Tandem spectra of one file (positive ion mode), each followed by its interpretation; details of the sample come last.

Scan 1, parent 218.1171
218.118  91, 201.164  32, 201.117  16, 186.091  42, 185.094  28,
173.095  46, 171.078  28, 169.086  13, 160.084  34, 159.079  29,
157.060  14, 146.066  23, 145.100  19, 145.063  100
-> Neutral losses: CH4O to 186.091, CH3NO to 173.095. Fragments with one fitting formula: 145.100 C11H13+. Retention time: 271 s.

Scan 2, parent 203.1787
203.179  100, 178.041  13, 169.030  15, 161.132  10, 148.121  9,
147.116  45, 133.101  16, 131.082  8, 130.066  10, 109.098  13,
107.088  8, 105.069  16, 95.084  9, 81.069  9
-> Composition C15H23+; not identified further. A better scan would help confirm this. Retention time: 271 s.

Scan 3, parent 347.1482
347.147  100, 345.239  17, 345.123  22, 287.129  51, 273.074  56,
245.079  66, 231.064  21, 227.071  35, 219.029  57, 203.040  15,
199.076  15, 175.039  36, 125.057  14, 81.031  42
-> Ion C19H23O6+, likely [M+H]+ of C19H22O6; structure open. Retention time: 271 s.

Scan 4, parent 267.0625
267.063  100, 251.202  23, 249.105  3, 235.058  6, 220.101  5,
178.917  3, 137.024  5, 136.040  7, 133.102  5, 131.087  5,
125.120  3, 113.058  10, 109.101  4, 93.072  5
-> Composition C14H12NaO4+; not identified further. This ion alone may not settle the call. Retention time: 272 s.

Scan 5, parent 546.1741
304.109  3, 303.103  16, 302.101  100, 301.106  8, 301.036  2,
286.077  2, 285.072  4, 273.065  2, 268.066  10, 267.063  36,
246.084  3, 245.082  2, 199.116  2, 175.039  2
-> Formula candidates: C28H29NNaO9+, score 0.13. Retention time: 274 s.

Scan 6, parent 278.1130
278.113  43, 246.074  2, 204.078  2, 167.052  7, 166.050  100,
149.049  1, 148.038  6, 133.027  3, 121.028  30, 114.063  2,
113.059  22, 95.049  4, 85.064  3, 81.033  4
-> Best ion formula, uncertain: C16H17NNaO2+. This ion alone may not settle the call. Some main peaks are unassigned, so the spectrum may be mixed. Retention time: 277 s.

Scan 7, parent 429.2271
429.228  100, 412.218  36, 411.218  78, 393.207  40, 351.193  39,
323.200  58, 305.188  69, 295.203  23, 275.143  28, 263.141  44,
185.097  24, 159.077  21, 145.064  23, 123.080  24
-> Ion C25H33O6+, likely [M+H]+ of C25H32O6; structure open. Retention time: 278 s.

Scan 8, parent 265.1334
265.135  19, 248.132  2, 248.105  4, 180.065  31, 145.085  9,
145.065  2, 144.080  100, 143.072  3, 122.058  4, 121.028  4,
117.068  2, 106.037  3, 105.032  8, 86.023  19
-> Tentatively N-[2-(1H-indol-3-yl)ethyl]benzamide, O=C(NCCc1c[nH]c2ccccc12)c1ccccc1 (C17H16N2O, [M+H]+). Retention time: 280 s.
Candidates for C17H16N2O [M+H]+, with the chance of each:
  N-[2-(1H-indol-3-yl)ethyl]benzamide, O=C(NCCc1c[nH]c2ccccc12)c1ccccc1, p=0.68
  2-[2-(1H-indol-3-yl)ethyliminomethyl]phenol, Oc1ccccc1C=NCCc1c[nH]c2ccccc12, p=0.05
  something else, p=0.27
Assigned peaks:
  144.080 C10H10N+
  265.135 precursor

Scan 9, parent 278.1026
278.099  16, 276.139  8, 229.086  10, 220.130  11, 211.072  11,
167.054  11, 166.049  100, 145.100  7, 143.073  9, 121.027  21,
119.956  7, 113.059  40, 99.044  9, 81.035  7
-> Formula candidates: C14H16NO5+, score 0.68. If right, neutral C14H15NO5, [M+H]+. Under C14H16NO5+: fragment formulas: 166.049 C8H8NO3+, 145.100 C11H13+, 121.027 C7H5O2+, 113.059 C6H9O2+, 99.044 C5H7O2+. Retention time: 280 s.

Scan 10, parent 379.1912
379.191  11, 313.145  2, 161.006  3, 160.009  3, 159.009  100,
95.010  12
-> Formula candidates: C19H32NaO4S+, score 0.12. Retention time: 281 s.

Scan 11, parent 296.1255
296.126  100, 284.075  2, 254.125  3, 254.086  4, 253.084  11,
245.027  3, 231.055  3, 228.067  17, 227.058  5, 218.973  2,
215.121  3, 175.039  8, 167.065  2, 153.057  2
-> Best ion formula, uncertain: C16H19NNaO3+. This ion alone may not settle the call. Retention time: 283 s.

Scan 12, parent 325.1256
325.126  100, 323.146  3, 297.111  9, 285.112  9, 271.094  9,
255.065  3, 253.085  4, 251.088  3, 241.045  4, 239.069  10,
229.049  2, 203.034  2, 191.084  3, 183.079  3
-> Likely metal adduct ion. Retention time: 283 s.

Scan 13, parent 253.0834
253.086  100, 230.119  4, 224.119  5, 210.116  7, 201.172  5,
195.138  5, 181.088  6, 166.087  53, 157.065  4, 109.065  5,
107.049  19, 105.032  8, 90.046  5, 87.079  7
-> Fragments with one fitting formula: 109.065 C7H9O+, 107.049 C7H7O+. Retention time: 285 s.

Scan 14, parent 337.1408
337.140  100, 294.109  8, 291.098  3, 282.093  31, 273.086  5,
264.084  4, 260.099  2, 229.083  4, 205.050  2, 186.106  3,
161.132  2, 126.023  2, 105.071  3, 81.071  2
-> Best ion formula, uncertain: C19H22NaO4+. This ion alone may not settle the call. Retention time: 288 s.

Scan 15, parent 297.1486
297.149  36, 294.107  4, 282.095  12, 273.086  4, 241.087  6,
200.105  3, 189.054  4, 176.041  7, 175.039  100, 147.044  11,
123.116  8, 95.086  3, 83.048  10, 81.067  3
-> Composition C19H21O3+; not identified further. A better scan would help confirm this. Retention time: 289 s.
Assigned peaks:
  123.116 C9H15+
  147.044 C9H7O2+
  175.039 C10H7O3+
  297.149 precursor

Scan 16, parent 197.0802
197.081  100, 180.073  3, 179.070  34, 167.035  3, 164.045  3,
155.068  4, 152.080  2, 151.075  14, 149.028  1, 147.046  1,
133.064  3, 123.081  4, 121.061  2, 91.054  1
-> Ion C10H13O4+, likely [M+H]+ of C10H12O4; structure open. A better scan would help confirm this. Retention time: 291 s.
Candidates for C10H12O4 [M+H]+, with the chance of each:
  Xanthoxylin, COc1cc(O)c(C(C)=O)c(OC)c1, p=0.23
  Ebracteolata cpd B, COc1cc(O)c(C)c(O)c1C(C)=O, p=0.09
  2',6'-Dimethoxy-4'-hydroxyacetophenone, COc1cc(O)cc(OC)c1C(C)=O, p=0.08
  COc1cc(O)c(C(C)=O)c(O)c1C, p=0.08
  something else, p=0.52
Assigned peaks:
  123.081 C8H11O+ loss of C2H2O3
  133.064 C9H9O+ loss of CH2O2 + H2O
  151.075 C9H11O2+ loss of CH2O2
  179.070 C10H11O3+ loss of H2O
  197.081 precursor

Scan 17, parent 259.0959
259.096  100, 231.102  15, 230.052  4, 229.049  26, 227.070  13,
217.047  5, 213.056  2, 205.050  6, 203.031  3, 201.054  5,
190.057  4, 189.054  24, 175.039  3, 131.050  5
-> Ion C15H15O4+, likely [M+H]+ of C15H14O4; structure open. Retention time: 291 s.
Candidates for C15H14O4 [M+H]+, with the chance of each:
  Xanthoxyletin, COc1c2c(cc3oc(=O)ccc13)OC(C)(C)C=C2, p=0.24
  5-Methoxyseselin, COc1cc2c(c3oc(=O)ccc13)C=CC(C)(C)O2, p=0.07
  something else, p=0.69
Assigned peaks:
  131.050 C9H7O+
  175.039 C10H7O3+ loss of C5H8O
  189.054 C11H9O3+ loss of C4H6O
  201.054 C12H9O3+ loss of C3H6O
  205.050 C11H9O4+ loss of C4H6
  227.070 C14H11O3+ loss of CH4O
  229.049 C13H9O4+ loss of C2H6
  231.102 C14H15O3+ loss of CO
  259.096 precursor

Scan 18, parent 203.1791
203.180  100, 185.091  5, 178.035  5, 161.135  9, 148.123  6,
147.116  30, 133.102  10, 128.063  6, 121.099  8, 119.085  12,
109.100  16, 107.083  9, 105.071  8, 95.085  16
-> Composition C15H23+; not identified further. A better scan would help confirm this. Retention time: 295 s.

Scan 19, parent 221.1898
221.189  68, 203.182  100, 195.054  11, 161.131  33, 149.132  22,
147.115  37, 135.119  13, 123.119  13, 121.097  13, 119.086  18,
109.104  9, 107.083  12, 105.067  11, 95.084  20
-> Composition C15H25O+; not identified further. Retention time: 295 s.

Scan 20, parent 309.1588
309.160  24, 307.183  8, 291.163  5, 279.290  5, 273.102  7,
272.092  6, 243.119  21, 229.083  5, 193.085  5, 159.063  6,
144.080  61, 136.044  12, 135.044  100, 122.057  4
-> Ion C19H21N2O2+, likely [M+H]+ of C19H20N2O2; structure open. Retention time: 298 s.
Assigned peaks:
  135.044 C8H7O2+
  144.080 C10H10N+
  309.160 precursor

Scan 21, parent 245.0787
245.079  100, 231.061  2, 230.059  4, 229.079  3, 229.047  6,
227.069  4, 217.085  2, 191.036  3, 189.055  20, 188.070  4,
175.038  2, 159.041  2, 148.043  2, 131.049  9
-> Best ion formula, uncertain: C12H14NaO4+. Retention time: 299 s.

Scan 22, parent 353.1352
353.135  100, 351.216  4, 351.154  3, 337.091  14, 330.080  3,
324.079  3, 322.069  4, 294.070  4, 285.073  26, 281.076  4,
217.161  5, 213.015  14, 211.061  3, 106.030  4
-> Best ion formula, uncertain: C19H22NaO5+. Retention time: 299 s.

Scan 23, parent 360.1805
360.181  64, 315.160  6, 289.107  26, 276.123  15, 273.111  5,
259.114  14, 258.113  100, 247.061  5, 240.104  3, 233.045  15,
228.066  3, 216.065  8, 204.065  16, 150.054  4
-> Best ion formula, uncertain: C20H26NO5+. Retention time: 299 s.
Assigned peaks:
  204.065 C11H10NO3+
  216.065 C12H10NO3+
  233.045 C12H9O5+
  258.113 C15H16NO3+
  273.111 C16H17O4+ loss of C4H9NO
  276.123 C15H18NO4+ loss of C5H8O
  289.107 C16H17O5+ loss of C4H9N
  360.181 precursor

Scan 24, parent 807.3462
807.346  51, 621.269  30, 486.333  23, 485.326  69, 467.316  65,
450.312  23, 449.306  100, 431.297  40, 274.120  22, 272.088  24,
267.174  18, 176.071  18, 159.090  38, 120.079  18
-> Best ion formula, uncertain: C42H47N8O9+. A better scan would help confirm this. Retention time: 300 s.
Assigned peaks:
  159.090 C10H11N2+
  176.071 C10H10NO2+
  267.174 C19H23O+
  621.269 C36H37N4O6+
  807.346 precursor

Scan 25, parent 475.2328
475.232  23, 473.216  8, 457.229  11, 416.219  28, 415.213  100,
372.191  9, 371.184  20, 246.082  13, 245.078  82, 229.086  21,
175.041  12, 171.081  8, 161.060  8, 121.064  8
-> Best ion formula, uncertain: C26H35O8+. A better scan would help confirm this. Retention time: 300 s.

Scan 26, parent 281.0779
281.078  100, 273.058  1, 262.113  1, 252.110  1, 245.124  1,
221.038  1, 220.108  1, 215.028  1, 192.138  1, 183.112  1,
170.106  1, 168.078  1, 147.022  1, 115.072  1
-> Best ion formula, uncertain: C15H14NaO4+. A better scan would help confirm this. Retention time: 301 s.

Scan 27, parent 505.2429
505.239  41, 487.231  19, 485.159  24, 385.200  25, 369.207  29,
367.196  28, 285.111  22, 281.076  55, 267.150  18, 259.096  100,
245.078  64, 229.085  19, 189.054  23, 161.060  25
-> Composition C27H37O9+; not identified further. A better scan would help confirm this. Retention time: 302 s.
Assigned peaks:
  161.060 C10H9O2+
  189.054 C11H9O3+
  229.085 C14H13O3+
  259.096 C15H15O4+
  285.111 C17H17O4+
  367.196 C16H31O9+
  369.207 C23H29O4+
  385.200 C23H29O5+
  487.231 C27H35O8+ loss of H2O
  505.239 precursor

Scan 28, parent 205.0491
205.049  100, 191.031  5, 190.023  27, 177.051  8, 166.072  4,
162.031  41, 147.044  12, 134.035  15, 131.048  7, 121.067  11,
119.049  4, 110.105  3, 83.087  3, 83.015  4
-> Composition C11H9O4+; not identified further. A better scan would help confirm this. Retention time: 305 s.

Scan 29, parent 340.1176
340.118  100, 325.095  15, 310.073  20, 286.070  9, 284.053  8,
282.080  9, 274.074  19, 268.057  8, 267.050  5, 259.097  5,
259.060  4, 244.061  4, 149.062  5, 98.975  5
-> Best ion formula, uncertain: C19H18NO5+. Retention time: 306 s.

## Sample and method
Species: Citrus sinensis
Mass spectrometer: maXis 4G
Preparation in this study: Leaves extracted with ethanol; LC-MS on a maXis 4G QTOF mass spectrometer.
Extract: ethanol
Method: maXis 4G LC-MS
Material: leaf
Dataset: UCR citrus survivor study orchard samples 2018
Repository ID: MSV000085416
